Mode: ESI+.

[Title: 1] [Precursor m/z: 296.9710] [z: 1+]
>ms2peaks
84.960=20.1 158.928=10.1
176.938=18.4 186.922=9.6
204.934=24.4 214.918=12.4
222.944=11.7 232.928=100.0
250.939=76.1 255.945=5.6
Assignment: Likely inorganic or metal-containing ion. Confidence 0.80. tR 270 s.

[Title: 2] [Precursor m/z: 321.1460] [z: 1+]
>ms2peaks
109.065=6.7 [C7H9O+] 144.058=5.4 [C10H8O+•]
238.271=5.4 321.145=100.0 [C19H22NaO3+ precursor]
Assignment: Tentative composition C19H22NaO3+. This ion alone may not settle the call. Confidence 0.62. tR 270 s.

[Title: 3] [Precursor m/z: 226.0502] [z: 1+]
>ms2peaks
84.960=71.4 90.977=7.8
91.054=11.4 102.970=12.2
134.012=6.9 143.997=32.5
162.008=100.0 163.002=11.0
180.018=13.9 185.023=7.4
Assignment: Probably not a sample metabolite as such: calcium adduct ion, CaC7H12N3O3+. Confidence 0.79. tR 271 s.

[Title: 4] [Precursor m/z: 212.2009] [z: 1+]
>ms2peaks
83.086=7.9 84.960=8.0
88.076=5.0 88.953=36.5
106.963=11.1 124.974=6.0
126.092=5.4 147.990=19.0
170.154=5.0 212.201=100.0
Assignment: C13H26NO+; most likely C13H25NO as [M+H]+. No structure assigned. tR 272 s.

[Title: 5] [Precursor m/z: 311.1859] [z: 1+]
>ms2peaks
57.070=14.9 [C4H9+] 153.055=10.0 [C8H9O3+]
191.107=6.3 [C12H15O2+] 209.117=100.0 [C12H17O3+]
210.121=8.1 237.112=85.6 [C13H17O4+ loss of C4H10O]
255.122=15.6 [C13H19O5+ loss of C4H8] 288.928=4.2
293.174=8.7 [C17H25O4+ loss of H2O] 311.185=9.7 [C17H27O5+ precursor]
Assignment: C17H27O5+; most likely C17H26O5 as [M+H]+. No structure assigned. Confidence 0.82. tR 274 s.

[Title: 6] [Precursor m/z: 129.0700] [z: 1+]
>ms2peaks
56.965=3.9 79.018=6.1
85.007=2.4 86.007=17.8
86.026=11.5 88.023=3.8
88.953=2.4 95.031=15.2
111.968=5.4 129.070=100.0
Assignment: Tentative composition C10H9+. tR 277 s.

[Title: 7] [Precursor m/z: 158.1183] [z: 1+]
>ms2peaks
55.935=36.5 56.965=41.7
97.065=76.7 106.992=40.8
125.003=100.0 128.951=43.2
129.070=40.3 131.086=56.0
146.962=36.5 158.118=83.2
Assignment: Tentative composition C8H16NO2+. A better scan would help confirm this. Some main peaks are unassigned, so the spectrum may be mixed. tR 278 s.

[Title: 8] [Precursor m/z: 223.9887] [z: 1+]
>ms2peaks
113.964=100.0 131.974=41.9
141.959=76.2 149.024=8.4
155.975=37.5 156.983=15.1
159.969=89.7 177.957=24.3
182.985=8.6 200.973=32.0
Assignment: Likely inorganic or metal-containing ion. Confidence 0.80. tR 280 s.

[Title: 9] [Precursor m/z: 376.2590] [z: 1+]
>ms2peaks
57.070=7.1 [C4H9+ from *C(C)(C)C] 117.070=1.6 [C9H9+]
131.086=1.3 [C10H11+] 209.130=4.9 [C11H17N2O2+]
275.177=1.4 [C16H23N2O2+ from *c1cc(NC(=O)C(C)(C)C)cc(NC(=O)C(C)(C)C)c1] 292.200=5.0
293.186=6.3 [C16H25N2O3+ loss of C5H9N] 302.186=13.3 [C17H24N3O2+ loss of C4H10O]
335.165=1.4 376.260=100.0 [C21H34N3O3+ precursor]
Assignment: [M+H]+ of C21H33N3O3, probably CC(C)(C)C(=O)Nc1cc(NC(=O)C(C)(C)C)cc(NC(=O)C(C)(C)C)c1. Confidence 0.75. tR 281 s.
Chance of each structure for C21H33N3O3 [M+H]+: 0.75 CC(C)(C)C(=O)Nc1cc(NC(=O)C(C)(C)C)cc(NC(=O)C(C)(C)C)c1 | 0.25 none of these

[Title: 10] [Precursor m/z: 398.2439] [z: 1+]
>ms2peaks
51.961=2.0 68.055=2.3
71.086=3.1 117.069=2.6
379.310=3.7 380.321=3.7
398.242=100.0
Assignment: Tentative composition C21H33N3NaO3+. This ion alone may not settle the call. tR 282 s.

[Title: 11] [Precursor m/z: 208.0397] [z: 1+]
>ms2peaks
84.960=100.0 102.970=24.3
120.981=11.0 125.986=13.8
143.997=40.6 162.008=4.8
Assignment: Probably not a sample metabolite as such: calcium adduct ion, CaC7H10N3O2+. Confidence 0.80. tR 282 s.

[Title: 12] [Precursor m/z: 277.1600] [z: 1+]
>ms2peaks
84.960=9.7 91.054=30.5 [C7H7+]
117.070=20.9 [C9H9+] 129.070=29.8 [C10H9+]
212.947=21.4 215.086=30.7 [C17H11+ loss of C3H10O]
217.101=30.3 [C17H13+ loss of C3H8O] 230.110=24.6 [C18H14+•]
230.957=28.7 245.133=100.0 [C19H17+ loss of CH4O]
Assignment: Tentative composition C20H21O+. This ion alone may not settle the call. Confidence 0.63. tR 284 s.

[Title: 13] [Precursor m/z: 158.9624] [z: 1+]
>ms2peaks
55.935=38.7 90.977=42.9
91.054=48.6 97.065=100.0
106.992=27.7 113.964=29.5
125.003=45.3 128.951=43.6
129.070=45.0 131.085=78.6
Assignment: Probably not a sample metabolite as such: iron adduct ion, FeC3H5NO3+. Confidence 0.97. tR 284 s.

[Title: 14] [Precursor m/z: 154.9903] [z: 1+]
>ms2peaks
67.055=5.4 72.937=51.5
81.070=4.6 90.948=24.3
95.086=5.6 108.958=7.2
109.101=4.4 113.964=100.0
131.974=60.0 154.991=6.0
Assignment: Likely inorganic or metal-containing ion. Confidence 0.80. tR 286 s.

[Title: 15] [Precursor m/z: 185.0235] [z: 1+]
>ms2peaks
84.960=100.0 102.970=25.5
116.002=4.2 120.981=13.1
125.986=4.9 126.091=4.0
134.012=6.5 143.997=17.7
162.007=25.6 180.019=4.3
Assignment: Probably not a sample metabolite as such: calcium adduct ion, CaC5H9N2O3+. Confidence 0.93. tR 286 s.

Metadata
Acquired on: Q Exactive
Run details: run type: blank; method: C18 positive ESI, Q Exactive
Dataset: Amerindians UrbanizationGradient
